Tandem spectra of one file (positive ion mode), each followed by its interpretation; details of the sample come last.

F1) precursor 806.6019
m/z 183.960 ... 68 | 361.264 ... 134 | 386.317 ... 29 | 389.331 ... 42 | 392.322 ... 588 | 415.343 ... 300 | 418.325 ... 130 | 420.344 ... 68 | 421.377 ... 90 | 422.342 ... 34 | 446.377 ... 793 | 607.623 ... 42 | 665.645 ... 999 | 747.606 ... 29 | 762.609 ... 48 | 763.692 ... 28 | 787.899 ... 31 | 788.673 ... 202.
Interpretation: Best ion formula, uncertain: C47H85NO7P+. This scan alone may not settle the call. Retention 60.9 min.

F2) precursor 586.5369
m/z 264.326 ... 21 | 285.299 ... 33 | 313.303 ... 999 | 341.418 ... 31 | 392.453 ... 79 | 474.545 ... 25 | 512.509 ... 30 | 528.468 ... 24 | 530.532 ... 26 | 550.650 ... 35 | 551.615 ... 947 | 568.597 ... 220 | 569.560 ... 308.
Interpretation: Composition C35H72NO5+; not identified further. This scan alone may not settle the call. Much of the strong signal is not assigned to this ion. Retention 61.1 min.

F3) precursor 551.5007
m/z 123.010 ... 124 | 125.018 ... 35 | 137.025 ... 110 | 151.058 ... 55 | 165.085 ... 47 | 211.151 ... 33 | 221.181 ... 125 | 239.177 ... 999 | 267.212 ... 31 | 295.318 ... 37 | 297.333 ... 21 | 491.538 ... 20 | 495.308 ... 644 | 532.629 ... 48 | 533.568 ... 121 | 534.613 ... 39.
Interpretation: Composition C35H67O4+; not identified further. This scan alone may not settle the call. Retention 61.1 min.

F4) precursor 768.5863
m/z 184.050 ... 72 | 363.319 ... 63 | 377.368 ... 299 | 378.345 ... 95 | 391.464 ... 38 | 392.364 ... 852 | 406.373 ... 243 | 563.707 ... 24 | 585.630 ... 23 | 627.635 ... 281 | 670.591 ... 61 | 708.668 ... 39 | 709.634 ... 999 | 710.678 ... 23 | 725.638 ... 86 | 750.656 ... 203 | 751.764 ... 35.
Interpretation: Best ion formula, uncertain: C44H83NO7P+. This scan alone may not settle the call. Retention 61.1 min.

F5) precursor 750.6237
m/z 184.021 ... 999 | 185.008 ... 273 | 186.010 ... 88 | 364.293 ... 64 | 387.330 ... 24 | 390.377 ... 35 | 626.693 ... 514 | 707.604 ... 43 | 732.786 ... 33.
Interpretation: Best ion formula, uncertain: C42H87NO7P+. What was isolated is the M+2 isotope of that ion. Retention 60.9 min.

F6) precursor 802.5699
m/z 183.979 ... 210 | 184.951 ... 26 | 442.323 ... 76 | 463.234 ... 24 | 481.274 ... 34 | 661.605 ... 171 | 679.621 ... 79 | 759.555 ... 999 "C45H78NO6P+•" | 760.166 ... 26.
Interpretation: Tentatively the lipid PE 42:6 (C47H82NO8P, [M+H-H2O]+). Retention 61.1 min.

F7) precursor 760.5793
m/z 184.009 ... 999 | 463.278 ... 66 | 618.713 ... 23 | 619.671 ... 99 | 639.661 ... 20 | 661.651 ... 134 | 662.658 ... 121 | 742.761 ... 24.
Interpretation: Best ion formula, uncertain: C42H83NO8P+. This scan alone may not settle the call. Retention 61.1 min.

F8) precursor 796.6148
m/z 146.982 ... 559 "C2H5NaO4P+" | 184.073 ... 322 | 591.570 ... 481 | 592.574 ... 87 | 613.552 ... 242 | 614.556 ... 46 | 737.545 ... 999 "C41H79NaO7P+" | 738.548 ... 196 | 796.617 ... 117 "C44H88NNaO7P+ (precursor)".
Interpretation: Best ion formula, uncertain: C44H88NNaO7P+. Retention 61.1 min.

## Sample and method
Organism or sample type: Homo sapiens
Mass spectrometer: LTQ Orbitrap Velos
Study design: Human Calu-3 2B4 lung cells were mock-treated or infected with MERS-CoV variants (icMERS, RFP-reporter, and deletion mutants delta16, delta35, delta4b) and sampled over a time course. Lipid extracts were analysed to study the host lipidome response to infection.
Run details: time: 18 hours; method: lipidomics, positive mode; material: Calu-3 2B4 cells; treatment: MERS-CoV delta35 mutant infection
Study: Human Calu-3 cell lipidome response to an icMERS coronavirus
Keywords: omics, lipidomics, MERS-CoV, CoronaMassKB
